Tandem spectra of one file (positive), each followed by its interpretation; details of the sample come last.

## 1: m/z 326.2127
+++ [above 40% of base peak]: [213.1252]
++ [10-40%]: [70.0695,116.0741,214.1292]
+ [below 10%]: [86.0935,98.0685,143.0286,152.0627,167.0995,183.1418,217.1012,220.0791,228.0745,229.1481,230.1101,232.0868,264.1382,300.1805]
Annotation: Tentative composition C21H28NO2+. This scan alone may not settle the call. RT = 103 s.
Fragment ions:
  213.1252 C15H17O+
  264.1382 C18H18NO+

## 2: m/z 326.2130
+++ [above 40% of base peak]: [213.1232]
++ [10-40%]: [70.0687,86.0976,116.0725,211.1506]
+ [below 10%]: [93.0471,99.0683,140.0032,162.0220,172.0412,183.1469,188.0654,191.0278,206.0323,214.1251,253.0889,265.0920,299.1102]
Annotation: Tentative composition C21H28NO2+. This scan alone may not settle the call. Some main peaks are unassigned, so the spectrum may be mixed. RT = 105 s

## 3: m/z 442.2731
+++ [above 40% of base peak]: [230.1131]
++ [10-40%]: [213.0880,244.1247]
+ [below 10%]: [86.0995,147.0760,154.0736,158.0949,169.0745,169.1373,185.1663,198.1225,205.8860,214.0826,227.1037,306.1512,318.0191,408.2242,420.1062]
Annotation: Ion C20H36N5O6+, likely [M+H]+ of C20H35N5O6; structure open. RT = 106 s.
Fragment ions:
  147.0760 C5H11N2O3+
  158.0949 C11H12N+
  169.0745 C11H9N2+
  185.1663 C10H21N2O+
  198.1225 C9H16N3O2+
  213.0880 C9H13N2O4+
  214.0826 C8H12N3O4+
  227.1037 C10H15N2O4+
  230.1131 C9H16N3O4+
  244.1247 C5H18N5O6+
  408.2242 C19H30N5O5+
Ranked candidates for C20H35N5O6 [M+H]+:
  CCC(C)C(N)C(=O)NC(C(=O)N1CCCC1C(=O)NC(CC(N)=O)C(=O)O)C(C)C (in silico) 6%
  CC(C)CC(N)C(=O)NC(C(=O)N1CCCC1C(=O)NC(CC(N)=O)C(=O)O)C(C)C (in silico) 4%
  other 90%

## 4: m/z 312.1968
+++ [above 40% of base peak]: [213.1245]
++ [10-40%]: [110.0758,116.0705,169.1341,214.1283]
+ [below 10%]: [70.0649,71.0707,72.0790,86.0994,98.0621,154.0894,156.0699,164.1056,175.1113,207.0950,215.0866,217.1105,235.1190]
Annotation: Tentative composition C20H26NO2+. This scan alone may not settle the call. Some main peaks are unassigned, so the spectrum may be mixed. RT = 112 s

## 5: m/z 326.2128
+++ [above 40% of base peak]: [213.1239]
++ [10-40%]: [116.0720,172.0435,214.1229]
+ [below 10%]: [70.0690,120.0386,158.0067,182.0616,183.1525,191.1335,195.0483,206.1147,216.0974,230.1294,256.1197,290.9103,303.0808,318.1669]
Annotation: Tentative composition C21H28NO2+. This scan alone may not settle the call. Some main peaks are unassigned, so the spectrum may be mixed. RT = 112 s

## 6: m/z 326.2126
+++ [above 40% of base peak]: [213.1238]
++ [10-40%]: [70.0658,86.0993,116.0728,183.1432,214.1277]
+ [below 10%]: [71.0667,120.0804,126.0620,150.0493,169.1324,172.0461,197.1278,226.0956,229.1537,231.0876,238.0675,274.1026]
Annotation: Tentative composition C21H28NO2+. This scan alone may not settle the call. Some main peaks are unassigned, so the spectrum may be mixed. RT = 114 s

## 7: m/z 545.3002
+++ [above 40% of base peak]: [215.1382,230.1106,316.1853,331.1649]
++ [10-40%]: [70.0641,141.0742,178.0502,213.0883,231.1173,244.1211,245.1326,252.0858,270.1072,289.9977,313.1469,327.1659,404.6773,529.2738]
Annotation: Tentative composition C23H41N6O9+. This scan alone may not settle the call. RT = 114 s.
Fragment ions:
  70.0641 C4H8N+
  178.0502 C9H8NO3+
  215.1382 C10H19N2O3+
  244.1211 C12H14N5O+
  245.1326 C19H17+
  289.9977 C6H4N5O9+
  331.1649 C13H23N4O6+
Ranked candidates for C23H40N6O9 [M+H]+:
  CC(C)C(NC(=O)C1CCCN1C(=O)C(NC(=O)C(CCC(N)=O)NC(=O)C(N)C(C)O)C(C)O)C(=O)O (in silico) 14%
  other 86%

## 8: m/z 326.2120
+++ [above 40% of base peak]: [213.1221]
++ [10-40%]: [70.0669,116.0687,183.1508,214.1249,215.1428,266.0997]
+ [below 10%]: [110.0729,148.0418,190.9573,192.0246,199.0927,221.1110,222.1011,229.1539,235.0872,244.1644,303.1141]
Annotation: Tentative composition C16H28N3O4+. This scan alone may not settle the call. RT = 116 s.
Fragment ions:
  70.0669 C4H8N+
  116.0687 C5H10NO2+
  183.1508 C10H19N2O+
  213.1221 C10H17N2O3+
  215.1428 C15H19O+
  229.1539 C11H21N2O3+
  244.1644 C11H22N3O3+
Ranked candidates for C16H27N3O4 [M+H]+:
  Ile-Pro-Pro, CCC(C)C(N)C(=O)N1CCCC1C(=O)N1CCCC1C(=O)O 24%
  Leu-Pro-Pro, CC(C)CC(N)C(=O)N1CCCC1C(=O)N1CCCC1C(=O)O 22%
  other 54%

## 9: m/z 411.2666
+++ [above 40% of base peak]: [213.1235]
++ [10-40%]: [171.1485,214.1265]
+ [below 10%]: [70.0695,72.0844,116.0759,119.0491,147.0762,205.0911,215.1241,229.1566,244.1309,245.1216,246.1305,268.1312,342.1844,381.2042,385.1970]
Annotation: Tentatively CC(C)C(N)C(=O)NC(C(=O)N1CCCC1C(=O)N1CCCC1C(=O)O)C(C)C or a related isomer (C20H34N4O5, [M+H]+). Likely class: Polypeptides. RT = 118 s.
Fragment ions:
  147.0762 C5H11N2O3+
  171.1485 C9H19N2O+
  213.1235 C10H17N2O3+
  244.1309 C10H18N3O4+
Ranked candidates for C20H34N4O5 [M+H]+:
  CC(C)C(N)C(=O)NC(C(=O)N1CCCC1C(=O)N1CCCC1C(=O)O)C(C)C 64%
  other 36%

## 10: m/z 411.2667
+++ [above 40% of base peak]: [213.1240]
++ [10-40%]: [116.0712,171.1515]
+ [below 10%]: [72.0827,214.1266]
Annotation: Likely CC(C)C(N)C(=O)NC(C(=O)N1CCCC1C(=O)N1CCCC1C(=O)O)C(C)C or a close isomer (C20H34N4O5, [M+H]+). Likely class: Polypeptides. RT = 120 s.
Fragment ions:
  116.0712 C5H10NO2+
  213.1240 C10H17N2O3+
Ranked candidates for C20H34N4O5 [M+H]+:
  CC(C)C(N)C(=O)NC(C(=O)N1CCCC1C(=O)N1CCCC1C(=O)O)C(C)C 77%
  other 23%

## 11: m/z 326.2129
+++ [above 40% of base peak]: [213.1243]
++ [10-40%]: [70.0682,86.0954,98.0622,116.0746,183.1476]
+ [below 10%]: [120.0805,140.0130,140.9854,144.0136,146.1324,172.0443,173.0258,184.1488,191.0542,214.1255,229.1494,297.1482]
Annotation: Tentative composition C21H28NO2+. This scan alone may not settle the call. Some main peaks are unassigned, so the spectrum may be mixed. RT = 122 s

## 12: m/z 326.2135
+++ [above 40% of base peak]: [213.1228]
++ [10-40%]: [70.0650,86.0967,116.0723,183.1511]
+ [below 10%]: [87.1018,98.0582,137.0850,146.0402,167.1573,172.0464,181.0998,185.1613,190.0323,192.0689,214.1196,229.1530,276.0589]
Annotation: Tentative composition C21H28NO2+. This scan alone may not settle the call. Some main peaks are unassigned, so the spectrum may be mixed. RT = 124 s

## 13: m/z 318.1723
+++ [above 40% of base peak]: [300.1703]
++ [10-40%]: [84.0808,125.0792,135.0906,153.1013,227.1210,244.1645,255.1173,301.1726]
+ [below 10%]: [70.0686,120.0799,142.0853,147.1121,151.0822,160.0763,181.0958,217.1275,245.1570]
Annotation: Tentative composition C18H24NO4+. This scan alone may not settle the call. Some main peaks are unassigned, so the spectrum may be mixed. RT = 126 s

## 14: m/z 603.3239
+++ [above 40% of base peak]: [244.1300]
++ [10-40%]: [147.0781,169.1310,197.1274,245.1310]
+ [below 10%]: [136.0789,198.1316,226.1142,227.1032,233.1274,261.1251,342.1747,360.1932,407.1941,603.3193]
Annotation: Likely CC(C)C(N)C(=O)N1CCCC1C(=O)NC(Cc1ccc(O)cc1)C(=O)N1CCCC1C(=O)NC(CCC(N)=O)C(=O)O or a close isomer (C29H42N6O8, [M+H]+). Likely class: Polypeptides. RT = 127 s.
Fragment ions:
  147.0781 C5H11N2O3+
  197.1274 C10H17N2O2+
  233.1274 C13H17N2O2+
  244.1300 C10H18N3O4+
  342.1747 C14H24N5O5+
  603.3193 C29H43N6O8+ precursor
Ranked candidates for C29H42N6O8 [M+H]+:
  CC(C)C(N)C(=O)N1CCCC1C(=O)NC(Cc1ccc(O)cc1)C(=O)N1CCCC1C(=O)NC(CCC(N)=O)C(=O)O 77%
  other 23%

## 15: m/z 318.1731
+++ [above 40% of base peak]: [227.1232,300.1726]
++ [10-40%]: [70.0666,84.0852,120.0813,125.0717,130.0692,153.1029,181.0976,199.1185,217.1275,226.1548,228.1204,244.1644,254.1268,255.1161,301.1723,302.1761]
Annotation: Tentative composition C18H24NO4+. This scan alone may not settle the call. Some main peaks are unassigned, so the spectrum may be mixed. RT = 129 s

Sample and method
Source: Pseudomonas aeruginosa
Mass spectrometer: microTOF LC
Study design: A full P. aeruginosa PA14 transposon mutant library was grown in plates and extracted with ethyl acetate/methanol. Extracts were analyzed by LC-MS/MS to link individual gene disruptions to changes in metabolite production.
Strain: PA14
Genotype: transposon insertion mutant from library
Extract: ethyl acetate/methanol
Data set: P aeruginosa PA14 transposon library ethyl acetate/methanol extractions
